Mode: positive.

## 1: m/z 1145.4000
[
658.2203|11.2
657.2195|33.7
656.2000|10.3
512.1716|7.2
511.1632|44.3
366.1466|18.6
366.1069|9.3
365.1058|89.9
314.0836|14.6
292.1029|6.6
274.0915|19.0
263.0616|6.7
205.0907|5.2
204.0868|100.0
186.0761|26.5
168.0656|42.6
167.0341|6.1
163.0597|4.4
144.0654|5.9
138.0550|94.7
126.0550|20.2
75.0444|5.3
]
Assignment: Small ions: 144.0654 C6H10NO3+, 75.0444 C3H7O2+. Retention 0.3 min.

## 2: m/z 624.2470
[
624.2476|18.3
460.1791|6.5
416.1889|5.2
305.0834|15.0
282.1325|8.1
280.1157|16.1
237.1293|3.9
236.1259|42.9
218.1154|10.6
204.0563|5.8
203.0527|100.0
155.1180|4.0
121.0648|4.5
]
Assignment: Likely formula C24H43NO16 ([M+Na]+, ion C24H43NNaO16+). This ion alone may not settle the call. Retention 0.4 min.

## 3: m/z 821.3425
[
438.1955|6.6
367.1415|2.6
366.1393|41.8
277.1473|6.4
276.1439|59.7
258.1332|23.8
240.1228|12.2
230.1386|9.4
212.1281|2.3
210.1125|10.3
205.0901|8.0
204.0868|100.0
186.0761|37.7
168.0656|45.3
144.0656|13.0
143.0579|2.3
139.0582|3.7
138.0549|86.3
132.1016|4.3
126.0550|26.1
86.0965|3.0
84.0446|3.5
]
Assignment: Likely formula C32H56N2O22 ([M+H]+, ion C32H57N2O22+). Retention 0.4 min.

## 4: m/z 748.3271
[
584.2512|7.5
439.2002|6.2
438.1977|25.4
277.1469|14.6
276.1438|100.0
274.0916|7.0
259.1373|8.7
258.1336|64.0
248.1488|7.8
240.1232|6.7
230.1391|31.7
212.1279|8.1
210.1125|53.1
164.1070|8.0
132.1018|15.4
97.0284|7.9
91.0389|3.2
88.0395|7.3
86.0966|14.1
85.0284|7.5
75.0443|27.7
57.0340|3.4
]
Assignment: Peaks explained: 276.1438 C12H22NO6+, 258.1336 C12H20NO5+. Likely formula C30H53NO20 ([M+H]+, ion C30H54NO20+). Retention 0.5 min.

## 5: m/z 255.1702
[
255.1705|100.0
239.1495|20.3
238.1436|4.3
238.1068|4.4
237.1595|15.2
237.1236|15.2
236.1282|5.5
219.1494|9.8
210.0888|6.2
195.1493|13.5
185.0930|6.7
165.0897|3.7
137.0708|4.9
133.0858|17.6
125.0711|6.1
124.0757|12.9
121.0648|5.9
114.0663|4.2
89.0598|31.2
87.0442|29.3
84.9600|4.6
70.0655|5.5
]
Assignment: Main product ions: 237.1595 C13H21N2O2+, 219.1494 C13H19N2O+, 195.1493 C11H19N2O+, 185.0930 C8H13N2O3+, 124.0757 C7H10NO+, 87.0442 C4H7O2+. Likely formula C13H22N2O3 ([M+H]+, ion C13H23N2O3+). Retention 0.6 min.

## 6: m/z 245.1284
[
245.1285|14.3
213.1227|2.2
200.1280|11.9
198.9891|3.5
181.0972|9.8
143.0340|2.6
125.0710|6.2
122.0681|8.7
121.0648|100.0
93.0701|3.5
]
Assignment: Ranked ion formulas (unconfirmed): C14H17N2O2+ (score 0.51, explains 56%). Retention 0.6 min.

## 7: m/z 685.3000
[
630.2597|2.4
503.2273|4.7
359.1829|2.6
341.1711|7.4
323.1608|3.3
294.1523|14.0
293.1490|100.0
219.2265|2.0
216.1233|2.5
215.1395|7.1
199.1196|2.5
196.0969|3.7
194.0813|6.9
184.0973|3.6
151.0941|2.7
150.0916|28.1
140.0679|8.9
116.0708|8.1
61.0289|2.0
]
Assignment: Tentative composition C40H45O10+. This ion alone may not settle the call. Much of the strong signal is not assigned to this ion. Retention 0.6 min.

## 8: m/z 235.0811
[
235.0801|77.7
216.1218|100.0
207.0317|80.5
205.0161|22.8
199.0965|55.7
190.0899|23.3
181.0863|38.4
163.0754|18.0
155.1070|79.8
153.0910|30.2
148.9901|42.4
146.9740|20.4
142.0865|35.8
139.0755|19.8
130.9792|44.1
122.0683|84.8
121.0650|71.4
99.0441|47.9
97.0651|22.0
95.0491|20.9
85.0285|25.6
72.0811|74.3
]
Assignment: Tentative composition C9H15O7+. This scan alone may not settle the call. Much of the strong signal is not assigned to this ion. Retention 0.7 min.

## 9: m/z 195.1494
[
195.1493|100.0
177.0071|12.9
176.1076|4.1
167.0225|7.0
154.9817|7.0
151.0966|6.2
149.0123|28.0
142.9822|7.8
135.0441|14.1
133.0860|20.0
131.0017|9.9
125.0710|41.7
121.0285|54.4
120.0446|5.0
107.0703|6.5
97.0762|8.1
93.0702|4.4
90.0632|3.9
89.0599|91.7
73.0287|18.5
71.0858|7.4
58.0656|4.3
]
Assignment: Tentative composition C11H19N2O+. This ion alone may not settle the call. Much of the strong signal is not assigned to this ion. Retention 0.7 min.

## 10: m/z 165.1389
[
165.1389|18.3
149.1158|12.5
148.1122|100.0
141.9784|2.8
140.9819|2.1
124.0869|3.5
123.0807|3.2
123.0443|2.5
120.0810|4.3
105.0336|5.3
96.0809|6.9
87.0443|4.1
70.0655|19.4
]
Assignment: Likely formula C10H16N2 ([M+H]+, ion C10H17N2+). Retention 1.2 min.

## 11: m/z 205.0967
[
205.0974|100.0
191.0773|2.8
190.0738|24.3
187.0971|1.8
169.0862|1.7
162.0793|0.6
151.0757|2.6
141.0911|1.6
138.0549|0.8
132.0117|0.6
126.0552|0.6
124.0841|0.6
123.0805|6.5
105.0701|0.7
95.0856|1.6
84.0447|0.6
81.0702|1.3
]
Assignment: Likely formula C11H12N2O2 ([M+H]+, ion C11H13N2O2+). Retention 1.5 min.

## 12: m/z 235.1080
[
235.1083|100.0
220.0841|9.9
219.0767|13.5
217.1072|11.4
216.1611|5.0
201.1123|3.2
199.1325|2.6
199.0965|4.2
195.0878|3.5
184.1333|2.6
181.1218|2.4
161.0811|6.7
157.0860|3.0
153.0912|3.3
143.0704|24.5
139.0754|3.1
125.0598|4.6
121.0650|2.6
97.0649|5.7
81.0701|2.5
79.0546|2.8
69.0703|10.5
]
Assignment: Neutral losses: HCl to 199.1325. Small ions: 81.0701 C6H9+, 79.0546 C6H7+, 69.0703 C5H9+. Retention 1.6 min.

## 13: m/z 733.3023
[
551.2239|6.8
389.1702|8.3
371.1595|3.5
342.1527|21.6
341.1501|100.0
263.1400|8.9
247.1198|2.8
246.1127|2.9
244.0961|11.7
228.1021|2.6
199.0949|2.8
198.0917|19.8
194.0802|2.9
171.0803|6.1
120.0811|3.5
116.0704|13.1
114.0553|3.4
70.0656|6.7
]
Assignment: Small ions: 116.0704 C5H10NO2+, 70.0656 C4H8N+. Retention 1.7 min.

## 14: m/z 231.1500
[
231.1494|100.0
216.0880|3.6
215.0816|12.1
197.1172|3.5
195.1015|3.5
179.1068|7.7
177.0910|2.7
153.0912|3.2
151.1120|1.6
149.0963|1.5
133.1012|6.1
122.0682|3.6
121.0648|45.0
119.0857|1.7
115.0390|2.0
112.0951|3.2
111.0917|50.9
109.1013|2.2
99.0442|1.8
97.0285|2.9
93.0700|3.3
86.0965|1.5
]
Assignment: Tentative composition C14H19N2O+. This spectrum alone may not be enough to confirm it. Retention 1.8 min.

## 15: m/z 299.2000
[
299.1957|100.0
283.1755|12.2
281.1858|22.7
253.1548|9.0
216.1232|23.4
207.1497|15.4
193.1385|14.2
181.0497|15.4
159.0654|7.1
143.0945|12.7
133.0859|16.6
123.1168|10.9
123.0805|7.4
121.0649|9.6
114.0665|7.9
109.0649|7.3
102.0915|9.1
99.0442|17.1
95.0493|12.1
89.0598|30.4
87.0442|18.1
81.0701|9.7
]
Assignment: Small ions: 123.1168 C9H15+, 89.0598 C4H9O2+, 87.0442 C4H7O2+. Possible markers: 89.0598 (polyethylene glycol unit). Retention 1.8 min.

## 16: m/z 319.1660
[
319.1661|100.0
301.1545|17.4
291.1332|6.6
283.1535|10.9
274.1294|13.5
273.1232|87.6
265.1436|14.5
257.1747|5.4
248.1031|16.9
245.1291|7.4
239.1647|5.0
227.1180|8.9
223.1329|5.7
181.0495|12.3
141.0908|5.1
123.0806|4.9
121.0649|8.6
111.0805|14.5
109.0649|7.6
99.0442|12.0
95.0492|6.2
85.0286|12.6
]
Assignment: Likely formula C17H22N2O4 ([M+H]+, ion C17H23N2O4+). Retention 1.9 min.

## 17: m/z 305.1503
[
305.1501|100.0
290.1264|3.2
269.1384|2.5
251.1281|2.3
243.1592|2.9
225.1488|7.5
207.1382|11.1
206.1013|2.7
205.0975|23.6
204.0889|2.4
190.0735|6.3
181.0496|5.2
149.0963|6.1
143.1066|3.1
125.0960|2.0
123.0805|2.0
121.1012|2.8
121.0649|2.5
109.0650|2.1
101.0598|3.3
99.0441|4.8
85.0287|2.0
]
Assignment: Ranked ion formulas (unconfirmed): C16H21N2O4+ (score 0.26, explains 88%). Small ions: 121.1012 C9H13+, 85.0287 C4H5O2+. Retention 1.9 min.

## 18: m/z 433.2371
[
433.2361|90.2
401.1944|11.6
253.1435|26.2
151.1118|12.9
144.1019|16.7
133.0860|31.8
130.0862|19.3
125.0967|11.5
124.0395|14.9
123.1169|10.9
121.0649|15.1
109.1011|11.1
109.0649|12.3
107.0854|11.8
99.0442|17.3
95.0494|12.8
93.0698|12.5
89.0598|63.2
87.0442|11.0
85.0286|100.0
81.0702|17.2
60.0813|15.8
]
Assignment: Likely formula C20H36N2O6S ([M+H]+, ion C20H37N2O6S+). This scan alone may not settle the call. Retention 2.2 min.
Possible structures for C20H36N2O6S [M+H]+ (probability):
  CCCCCC=CC(CC(=O)OC(CC(=O)[O-])C[N+](C)(C)C)SCC(N)C(=O)O (in silico) 0.11
  CCCCCC=CC(CC(=O)OC(CCC(=O)[O-])[N+](C)(C)C)SCC(N)C(=O)O (in silico) 0.03
  something else 0.86

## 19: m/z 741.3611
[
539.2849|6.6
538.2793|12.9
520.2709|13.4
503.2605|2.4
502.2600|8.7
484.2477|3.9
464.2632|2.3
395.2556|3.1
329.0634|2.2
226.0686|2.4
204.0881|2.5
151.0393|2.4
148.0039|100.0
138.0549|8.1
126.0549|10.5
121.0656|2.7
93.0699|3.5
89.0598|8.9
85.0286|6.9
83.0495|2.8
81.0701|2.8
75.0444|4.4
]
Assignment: Neutral losses: C8H13NO5 to 538.2793. Small ions: 89.0598 C4H9O2+, 85.0286 C4H5O2+. Retention 2.7 min.

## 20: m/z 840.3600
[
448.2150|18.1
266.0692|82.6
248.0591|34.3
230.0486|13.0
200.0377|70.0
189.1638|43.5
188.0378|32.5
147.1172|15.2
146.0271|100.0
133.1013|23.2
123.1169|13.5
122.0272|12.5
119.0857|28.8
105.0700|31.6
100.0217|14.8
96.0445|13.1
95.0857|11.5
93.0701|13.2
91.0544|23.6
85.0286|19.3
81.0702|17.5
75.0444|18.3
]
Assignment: Small ions: 119.0857 C9H11+, 105.0700 C8H9+, 91.0544 C7H7+. Possible markers: 91.0544 (benzyl or tropylium). Retention 2.9 min.

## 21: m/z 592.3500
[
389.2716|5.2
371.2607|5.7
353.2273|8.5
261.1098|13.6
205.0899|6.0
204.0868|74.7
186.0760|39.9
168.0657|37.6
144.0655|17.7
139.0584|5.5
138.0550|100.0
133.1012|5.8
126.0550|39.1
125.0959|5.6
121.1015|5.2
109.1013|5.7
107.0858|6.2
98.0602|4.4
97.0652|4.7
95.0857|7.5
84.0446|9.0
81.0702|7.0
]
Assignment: Fragment formulas: 204.0868 C8H14NO5+, 186.0760 C8H12NO4+, 138.0550 C7H8NO2+. Likely formula C32H49NO9 ([M+H]+, ion C32H50NO9+). Retention 3.0 min.

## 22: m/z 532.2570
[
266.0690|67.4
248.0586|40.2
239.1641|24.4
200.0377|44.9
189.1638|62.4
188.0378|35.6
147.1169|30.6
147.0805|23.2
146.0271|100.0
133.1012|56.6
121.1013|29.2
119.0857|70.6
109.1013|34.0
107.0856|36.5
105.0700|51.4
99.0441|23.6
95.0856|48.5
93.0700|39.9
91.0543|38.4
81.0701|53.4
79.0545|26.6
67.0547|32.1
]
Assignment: Tentative composition C25H42NO9S+. Retention 3.1 min.

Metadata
Sample origin: Homo sapiens
Mass spectrometer: Q Exactive
Sample metadata: method: C18 reverse phase, positive ESI, Q Exactive; extract: ethanol-water (9:1); time: day 8; material: feces
Keywords: SEED, untargeted metabolomics, fecal
Accession: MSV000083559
